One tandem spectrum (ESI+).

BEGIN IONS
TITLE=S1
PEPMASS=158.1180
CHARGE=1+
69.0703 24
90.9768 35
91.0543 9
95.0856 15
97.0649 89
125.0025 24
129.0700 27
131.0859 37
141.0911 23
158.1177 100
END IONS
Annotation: Ion C8H16NO2+, likely [M+NH4]+ of C8H12O2; structure open. tR 4.9 min.
Peaks:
  69.0703 C5H9+ loss of C3H7NO2
  91.0543 C7H7+ loss of CH9NO2
  95.0856 C7H11+ loss of CH5NO2
  97.0649 C6H9O+ loss of C2H7NO
  141.0911 C8H13O2+ loss of NH3
  158.1177 C8H16NO2+ precursor

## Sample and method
Organism: Homo sapiens
Mass spectrometer: Q Exactive
Preparation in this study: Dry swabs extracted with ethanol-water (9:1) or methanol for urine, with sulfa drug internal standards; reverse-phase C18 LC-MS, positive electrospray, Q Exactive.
Sample metadata: run type: standard; method: C18 positive ESI, Q Exactive; material: standard mix of compounds
Data set: Amerindians UrbanizationGradient
